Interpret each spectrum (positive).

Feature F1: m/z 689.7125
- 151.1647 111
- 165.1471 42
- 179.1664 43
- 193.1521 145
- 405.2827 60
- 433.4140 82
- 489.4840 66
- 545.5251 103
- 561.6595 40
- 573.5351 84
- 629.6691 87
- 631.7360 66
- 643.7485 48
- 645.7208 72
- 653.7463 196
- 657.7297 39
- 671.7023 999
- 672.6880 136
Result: Ion formula probably C47H93O2+. tR 4034 s.
Possible structures for C47H92O2 [M+H]+ (probability): 0.05 30-methyldotriacontyl (Z)-tetradec-9-enoate, CCCCC=CCCCCCCCC(=O)OCCCCCCCCCCCCCCCCCCCCCCCCCCCCCC(C)CC; 0.04 20-methyldocosyl tetracos-15-enoate, CCCCCCCCC=CCCCCCCCCCCCCCC(=O)OCCCCCCCCCCCCCCCCCCCC(C)CC; 0.03 [(Z)-octadec-9-enyl] nonacosanoate, CCCCCCCCC=CCCCCCCCCOC(=O)CCCCCCCCCCCCCCCCCCCCCCCCCCCC; 0.03 31-methyldotriacontyl (Z)-tetradec-9-enoate, CCCCC=CCCCCCCCC(=O)OCCCCCCCCCCCCCCCCCCCCCCCCCCCCCCC(C)C; 0.85 something else
Peak assignments: m/z 671.7023 C47H91O+; m/z 645.7208 C46H93+

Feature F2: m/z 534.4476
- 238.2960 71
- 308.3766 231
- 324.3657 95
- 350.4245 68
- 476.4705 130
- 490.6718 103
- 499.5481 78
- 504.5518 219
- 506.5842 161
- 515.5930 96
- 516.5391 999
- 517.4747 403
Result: Ion formula probably C33H60NO4+. This scan alone may not settle the call. tR 4006 s.

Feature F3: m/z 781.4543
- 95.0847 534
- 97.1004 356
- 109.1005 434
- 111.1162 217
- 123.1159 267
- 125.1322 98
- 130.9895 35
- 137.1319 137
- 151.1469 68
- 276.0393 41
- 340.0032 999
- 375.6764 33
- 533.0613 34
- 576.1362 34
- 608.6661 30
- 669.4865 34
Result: Fragments with one fitting formula: 151.1469 C11H19+, 137.1319 C10H17+, 125.1322 C9H17+, 123.1159 C9H15+, 111.1162 C8H15+, 109.1005 C8H13+, 97.1004 C7H13+, 95.0847 C7H11+. No confident formula. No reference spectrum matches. tR 4001 s.

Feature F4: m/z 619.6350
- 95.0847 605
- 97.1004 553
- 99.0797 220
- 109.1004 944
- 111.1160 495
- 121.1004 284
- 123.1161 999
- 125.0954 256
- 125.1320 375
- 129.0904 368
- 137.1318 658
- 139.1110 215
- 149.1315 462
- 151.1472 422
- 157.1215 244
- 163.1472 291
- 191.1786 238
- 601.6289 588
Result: Tentative formulas, best first: C42H83O2+ (94% of fragment height). The first would be C42H82O2 as [M+H]+. Assuming C42H83O2+: fragments: 191.1786 C14H23+, 163.1472 C12H19+, 157.1215 C9H17O2+, 151.1472 C11H19+, 149.1315 C11H17+, 139.1110 C9H15O+, 137.1318 C10H17+, 129.0904 C7H13O2+, 125.1320 C9H17+, 125.0954 C8H13O+, 123.1161 C9H15+, 121.1004 C9H13+, 111.1160 C8H15+, 109.1004 C8H13+, 99.0797 C6H11O+, 97.1004 C7H13+, 95.0847 C7H11+. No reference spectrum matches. tR 4045 s.

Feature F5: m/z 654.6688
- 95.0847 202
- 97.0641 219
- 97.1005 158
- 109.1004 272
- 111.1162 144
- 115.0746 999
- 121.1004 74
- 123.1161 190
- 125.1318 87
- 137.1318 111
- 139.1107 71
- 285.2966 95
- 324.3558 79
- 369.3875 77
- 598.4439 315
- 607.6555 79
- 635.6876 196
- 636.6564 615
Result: Ion formula probably C42H88NO3+. tR 4035 s.
Peak assignments: m/z 139.1107 C9H15O+; m/z 137.1318 C10H17+; m/z 125.1318 C9H17+; m/z 123.1161 C9H15+; m/z 121.1004 C9H13+; m/z 115.0746 C6H11O2+; m/z 111.1162 C8H15+; m/z 109.1004 C8H13+; m/z 97.1005 C7H13+; m/z 97.0641 C6H9O+; m/z 95.0847 C7H11+

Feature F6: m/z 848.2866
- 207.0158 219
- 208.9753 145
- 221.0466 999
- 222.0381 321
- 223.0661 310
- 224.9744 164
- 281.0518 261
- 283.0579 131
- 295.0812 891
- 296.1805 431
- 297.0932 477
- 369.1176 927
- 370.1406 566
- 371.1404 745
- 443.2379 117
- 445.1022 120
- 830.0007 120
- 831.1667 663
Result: Likely siloxane background ion. This scan alone may not settle the call. tR 4044 s.

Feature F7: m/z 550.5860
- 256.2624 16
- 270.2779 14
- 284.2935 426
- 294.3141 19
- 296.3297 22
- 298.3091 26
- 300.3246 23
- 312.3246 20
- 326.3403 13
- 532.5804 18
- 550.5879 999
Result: Ion formula probably C37H76NO+. This scan alone may not settle the call. tR 4027 s.
Peak assignments: m/z 550.5879 precursor; m/z 532.5804 C37H74N+; m/z 312.3246 C20H42NO+; m/z 300.3246 C19H42NO+; m/z 298.3091 C19H40NO+; m/z 296.3297 C20H42N+; m/z 294.3141 C20H40N+; m/z 284.2935 C18H38NO+

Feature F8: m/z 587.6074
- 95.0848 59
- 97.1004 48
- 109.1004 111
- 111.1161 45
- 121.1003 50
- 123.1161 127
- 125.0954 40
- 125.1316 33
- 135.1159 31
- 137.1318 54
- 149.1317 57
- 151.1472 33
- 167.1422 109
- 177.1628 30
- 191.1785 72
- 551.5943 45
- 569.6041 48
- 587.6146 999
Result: Tentative formulas, best first: C41H79O+ (90% of fragment height). Assuming C41H79O+: fragment formulas: 191.1785 C14H23+, 177.1628 C13H21+, 167.1422 C11H19O+, 151.1472 C11H19+, 149.1317 C11H17+, 137.1318 C10H17+, 135.1159 C10H15+, 125.1316 C9H17+, 125.0954 C8H13O+, 123.1161 C9H15+, 121.1003 C9H13+, 111.1161 C8H15+, 109.1004 C8H13+, 97.1004 C7H13+, 95.0848 C7H11+. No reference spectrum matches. tR 4041 s.

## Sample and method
Organism or sample type: Homo sapiens
Acquired on: LTQ Orbitrap Velos
Preparation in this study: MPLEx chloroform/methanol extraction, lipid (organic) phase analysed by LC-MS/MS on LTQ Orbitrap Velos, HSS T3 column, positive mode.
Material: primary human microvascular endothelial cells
Time: 24 h
Treatment: mock infection
Method: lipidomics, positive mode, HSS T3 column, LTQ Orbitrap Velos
Extract: MPLEx chloroform phase (lipids)
Dataset: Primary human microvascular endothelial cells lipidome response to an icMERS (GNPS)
